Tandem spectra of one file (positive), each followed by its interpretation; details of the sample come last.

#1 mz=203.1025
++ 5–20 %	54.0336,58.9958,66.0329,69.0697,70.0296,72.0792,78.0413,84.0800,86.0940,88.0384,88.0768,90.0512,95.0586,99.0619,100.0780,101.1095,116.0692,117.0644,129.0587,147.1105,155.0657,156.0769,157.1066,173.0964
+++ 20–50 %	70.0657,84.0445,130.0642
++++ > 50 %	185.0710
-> Best ion formula, uncertain: C8H15N2O4+. Much of the strong signal is not assigned to this ion. Observed at 1.5 min.

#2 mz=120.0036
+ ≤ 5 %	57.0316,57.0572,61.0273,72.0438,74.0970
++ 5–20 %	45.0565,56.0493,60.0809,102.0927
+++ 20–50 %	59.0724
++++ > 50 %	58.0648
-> No annotation. Observed at 1.2 min.

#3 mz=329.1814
+ ≤ 5 %	87.0439 [C4H7O2+],119.0365,121.0626,139.0858 [C7H11N2O+],155.0817 [C7H11N2O2+],157.0969 [C7H13N2O2+],200.1378,258.0664
++ 5–20 %	68.0489 [C4H6N+],71.0680,80.9733,84.0799 [C5H10N+],85.0279 [C4H5O2+],98.9857,110.0715 [C5H8N3+],115.0535 [C9H7+],129.1011,133.0618,169.1335 [C9H17N2O+],181.0649,213.0885,224.1645 [C13H22NO2+],231.1179
+++ 20–50 %	55.0538 [C4H7+],72.0799 [C4H10N+],136.0636 [C7H8N2O+•]
++++ > 50 %	70.0643 [C4H8N+],230.1131 [C9H16N3O4+ (C5H9NO lost)]
-> Best ion formula, uncertain: C14H25N4O5+. Another ion of the same compound would help confirm this. Estimated probability 0.86. Observed at 1.5 min.

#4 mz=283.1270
+ ≤ 5 %	86.0816
++ 5–20 %	57.0695 [C4H9+],86.0961 [C5H12N+],91.0540 [C7H7+],93.0716,95.0870,100.0767 [C5H10NO+],104.0551,106.0504 [C3H8NO3+],110.0341,114.0907 [C6H12NO+],127.0862 [C6H11N2O+],132.1010 [C6H14NO2+],135.0282 [C4H7O5+],141.1008 [C5H14N2NaO+],151.0568,154.0448,154.0844 [C6H13NNaO2+],155.0919,156.9846,174.9858,187.1075 [C8H15N2O3+ (C3H5NaO2 lost)],193.0464 [C8H10NaO4+ (C3H10N2O lost)],193.0957 [C8H14N2NaO2+ (C3H6O3 lost)]
+++ 20–50 %	152.0304
++++ > 50 %	152.0560 [C4H10NO5+]
-> [M+Na]+ of C11H20N2O5; a weak lead is Leu-Glu, CC(C)CC(N)C(=O)NC(CCC(=O)O)C(=O)O or something close to it. Another ion of the same compound would help confirm this. Estimated probability 0.59. Observed at 1.6 min.

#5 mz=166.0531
+ ≤ 5 %	46.0282,57.0205,58.0650,61.0101,77.0039,84.0449,103.0611
++ 5–20 %	74.0603 [C3H8NO+ (C2H4O2S lost)],75.0258,149.0270 [C5H9O3S+ (NH3 lost)]
+++ 20–50 %	102.0552 [C4H8NO2+ (*CCC(N)C(=O)O)]
++++ > 50 %	56.0488 [C3H6N+],74.0229 [C2H4NO2+ (C3H8OS lost)]
-> Likely Methionine sulfoxide, C[S+]([O-])CCC(N)C(=O)O (C5H11NO3S, [M+H]+). Likely class: Carboxylic acids and derivatives. Estimated probability 0.85. Observed at 1.2 min.
Ranked candidates for C5H11NO3S [M+H]+: Methionine sulfoxide, C[S+]([O-])CCC(N)C(=O)O, p=0.85; other, p=0.15

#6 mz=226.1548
+ ≤ 5 %	53.0392,65.0598,69.0681,97.0410,98.0509,112.0775,116.0710 [C5H10NO2+],130.0857,136.1114,139.0479,153.0673,154.0741,156.0786,169.0988,182.1361
++ 5–20 %	84.0437 [C4H6NO+],86.0976,98.0595 [C5H8NO+],110.0711 [C5H8N3+],129.1033 [C6H13N2O+ (C5H7NO lost)],181.1328 [C10H17N2O+ (CH3NO lost)],210.1312,226.1578
+++ 20–50 %	84.0805 [C5H10N+],125.0712 [C6H9N2O+]
++++ > 50 %	70.0644 [C4H8N+],209.1283 [C11H17N2O2+ (NH3 lost)]
-> C11H20N3O2+; most likely C11H19N3O2 as [M+H]+. No structure assigned. Estimated probability 0.79. Observed at 1.5 min.
Ranked candidates for C11H19N3O2 [M+H]+: NCCCCC1NC(=O)C2CCCN2C1=O, p=0.30; other, p=0.70

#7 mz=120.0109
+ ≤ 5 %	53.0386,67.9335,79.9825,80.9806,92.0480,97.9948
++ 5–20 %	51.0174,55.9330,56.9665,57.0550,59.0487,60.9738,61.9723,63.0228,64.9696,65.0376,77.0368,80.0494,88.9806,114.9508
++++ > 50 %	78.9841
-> Likely inorganic or metal-containing ion. Estimated probability 0.80. Observed at 0.9 min.

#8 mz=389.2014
++ 5–20 %	56.0483,70.0649 [C4H8N+],85.0283 [C4H5O2+],85.0458,102.0553 [C4H8NO2+],129.1019 [C6H13N2O+],130.0875,167.0902,203.1331,213.0854,225.1579,240.0952,240.1346 [C11H18N3O3+],241.9939,243.1326,252.0351,258.1492,269.1058,298.0876
+++ 20–50 %	84.0810 [C5H10N+],130.0491 [C5H8NO3+],215.1397 [C10H19N2O3+],241.0806,258.1094 [C10H16N3O5+]
++++ > 50 %	84.0441 [C4H6NO+],86.0959 [C5H12N+],132.1030,147.0763 [C5H11N2O3+]
-> C16H29N4O7+; most likely C16H28N4O7 as [M+H]+. No structure assigned. A better scan would help confirm this. Estimated probability 0.75. Observed at 1.6 min.
Ranked candidates for C16H28N4O7 [M+H]+: Ile-Glu-Gln, CCC(C)C(N)C(=O)NC(CCC(=O)O)C(=O)NC(CCC(N)=O)C(=O)O, p=0.05; Leu-Glu-Gln, CC(C)CC(N)C(=O)NC(CCC(=O)O)C(=O)NC(CCC(N)=O)C(=O)O, p=0.05; Glu-Gln-Ile, CCC(C)C(NC(=O)C(CCC(N)=O)NC(=O)C(N)CCC(=O)O)C(=O)O, p=0.04; Glu-Gln-Leu, CC(C)CC(NC(=O)C(CCC(N)=O)NC(=O)C(N)CCC(=O)O)C(=O)O, p=0.04; other, p=0.82

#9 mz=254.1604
++ 5–20 %	68.0482,72.0789,74.0594 [C3H8NO+],82.0649 [C5H8N+],83.0620,84.0807 [C5H10N+],86.0980,93.0460,97.1015 [C7H13+],102.0524,111.0509,111.1170 [C8H15+],122.0956 [C8H12N+],125.0722,136.0737,138.0693,195.1319,220.1090,235.1193,236.1098,237.1336
+++ 20–50 %	70.0643 [C4H8N+],98.0608 [C5H8NO+],167.1215
++++ > 50 %	110.0714 [C5H8N3+],194.1293 [C10H16N3O+ (CH4N2O lost)],195.1136 [C10H15N2O2+ (CH5N3 lost)],254.1613 [C11H20N5O2+ (precursor)]
-> [M+H]+ of C11H19N5O2; a weak lead is Verpacamide A, NC(N)=NCCCC1NC(=O)C2CCCN2C1=O or something close to it. A better scan would help confirm this. Estimated probability 0.62. Observed at 1.5 min.
Ranked candidates for C11H19N5O2 [M+H]+: Verpacamide A, NC(N)=NCCCC1NC(=O)C2CCCN2C1=O, p=0.62; other, p=0.38

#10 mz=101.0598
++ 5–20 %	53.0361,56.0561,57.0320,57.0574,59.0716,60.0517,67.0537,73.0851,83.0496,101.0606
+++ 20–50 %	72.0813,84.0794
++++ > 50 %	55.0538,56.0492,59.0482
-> Losses from the precursor: H2O to 83.0496, C2H2O to 59.0482, CH2O2 to 55.0538. By mass alone: 83.0496 C5H7O+, 67.0537 C5H7+, 56.0492 C3H6N+, 55.0538 C4H7+. Observed at 1.3 min.

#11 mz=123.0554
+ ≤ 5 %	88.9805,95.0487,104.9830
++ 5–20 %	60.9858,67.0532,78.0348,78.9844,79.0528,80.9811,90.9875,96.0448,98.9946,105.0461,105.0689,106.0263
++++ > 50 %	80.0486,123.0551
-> Composition C6H7N2O+; not identified further. A better scan would help confirm this. Observed at 0.8 min.

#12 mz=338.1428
++ 5–20 %	56.0497 [C3H6N+],76.0212,84.0798 [C5H10N+],91.0541 [C7H7+],103.0570,106.0631 [C5H9NNa+],114.0538,128.0692,130.0859 [C6H12NO2+],140.0765,146.0620,148.1091,152.0549,162.0203,169.9948,170.0270,170.0841 [C11H10N2+•],171.0822,191.0819 [C10H11N2O2+],192.0726,193.0596,206.1236,317.1011,322.1379
+++ 20–50 %	86.0954,130.0506 [C5H8NO3+]
++++ > 50 %	132.1018 [C6H14NO2+],338.1427 [C12H21N5NaO5+ (precursor)]
-> C12H21N5NaO5+; most likely C12H21N5O5 as [M+Na]+. No structure assigned. A better scan would help confirm this. Estimated probability 0.74. Observed at 1.6 min.
Ranked candidates for C12H21N5O5 [M+Na]+: N2-Acetyl-glutaminyl-glutamamide, CC(=O)NC(CCC(N)=O)C(=O)NC(CCC(N)=O)C(N)=O, p=0.32; other, p=0.68

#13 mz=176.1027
+ ≤ 5 %	82.0275,98.9760,110.0724,115.0567,130.0979 [C5H12N3O+ (CH2O2 lost)],145.0787,160.0801
++ 5–20 %	55.0525,68.0487 [C4H6N+],71.0598 [C3H7N2+],71.0674,72.0811 [C4H10N+],100.0419,106.0645,114.0734,115.0874 [C5H11N2O+ (CH3NO2 lost)],116.9774,130.0870,132.0833,135.0912,138.9692
+++ 20–50 %	116.0719,159.0751
++++ > 50 %	70.0647 [C4H8N+],113.0704 [C5H9N2O+ (CH5NO2 lost)]
-> C6H14N3O3+; most likely C6H13N3O3 as [M+H]+. No structure assigned. A better scan would help confirm this. Estimated probability 0.87. Observed at 1.6 min.
Ranked candidates for C6H13N3O3 [M+H]+: Citrulline, NC(=O)NCCCC(N)C(=O)O, p=0.35; other, p=0.65

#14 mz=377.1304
+ ≤ 5 %	125.0349 [C5H5N2O2+],130.0676,139.0478
++ 5–20 %	56.0497 [C3H6N+],74.0234 [C2H4NO2+],84.0804 [C5H10N+],85.0286 [C4H5O2+],88.0384 [C3H6NO2+],110.0611,116.0350 [C4H6NO3+],130.0506 [C5H8NO3+],134.0443 [C4H8NO4+],134.0622,147.0768 [C5H11N2O3+],171.0765 [C7H11N2O3+],181.0610 [C8H9N2O3+],182.0451 [C8H8NO4+],199.0706 [C8H11N2O4+],216.0982 [C8H14N3O4+],227.0668 [C9H11N2O5+],244.0945
+++ 20–50 %	70.0284 [C3H4NO+],87.0547 [C3H7N2O+],245.0758
++++ > 50 %	84.0439 [C4H6NO+],102.0551 [C4H8NO2+],133.0612 [C4H9N2O3+],217.0826 [C8H13N2O5+]
-> [M+H]+ of C13H20N4O9; a weak lead is Asp-Glu-Asn, NC(=O)CC(NC(=O)C(CCC(=O)O)NC(=O)C(N)CC(=O)O)C(=O)O or something close to it. Estimated probability 0.52. Observed at 1.3 min.
Ranked candidates for C13H20N4O9 [M+H]+: Asp-Glu-Asn, NC(=O)CC(NC(=O)C(CCC(=O)O)NC(=O)C(N)CC(=O)O)C(=O)O, p=0.39; other, p=0.61

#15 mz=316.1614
+ ≤ 5 %	56.0486,60.0434,71.0691,116.0707,129.1021 [C6H13N2O+],130.0494 [C5H8NO3+],130.0863,137.0460,147.1127,154.0493,183.0763,187.1085,217.1201
++ 5–20 %	70.0643 [C4H8N+],72.0802 [C4H10N+],83.0600 [C4H7N2+],84.0811 [C5H10N+],85.0478,128.0822 [C5H10N3O+],129.0658 [C5H9N2O2+],143.0810 [C6H11N2O2+],143.1167,146.0928 [C5H12N3O2+],147.0768 [C5H11N2O3+],171.0756 [C7H11N2O3+],240.1002
+++ 20–50 %	101.0713 [C4H9N2O+]
++++ > 50 %	84.0440 [C4H6NO+]
-> [M+H]+ of C12H21N5O5; a weak lead is N2-Acetyl-glutaminyl-glutamamide, CC(=O)NC(CCC(N)=O)C(=O)NC(CCC(N)=O)C(N)=O or something close to it. Estimated probability 0.59. Observed at 1.4 min.
Ranked candidates for C12H21N5O5 [M+H]+: N2-Acetyl-glutaminyl-glutamamide, CC(=O)NC(CCC(N)=O)C(=O)NC(CCC(N)=O)C(N)=O, p=0.59; other, p=0.41

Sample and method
Species: Pseudomonas aeruginosa
MS platform: timsTOF Pro
Preparation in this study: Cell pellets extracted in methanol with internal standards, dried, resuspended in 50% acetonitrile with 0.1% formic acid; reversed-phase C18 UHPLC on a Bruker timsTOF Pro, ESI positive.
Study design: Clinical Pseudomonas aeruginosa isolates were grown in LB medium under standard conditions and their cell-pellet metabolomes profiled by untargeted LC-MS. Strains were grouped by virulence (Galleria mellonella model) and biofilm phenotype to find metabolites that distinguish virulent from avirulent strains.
Extract: methanol
Method: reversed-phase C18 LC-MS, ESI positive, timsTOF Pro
Time: grown to OD600 about 2
Strain: isolate ESP083
Material: bacterial cell pellet
Medium: LB medium
Project: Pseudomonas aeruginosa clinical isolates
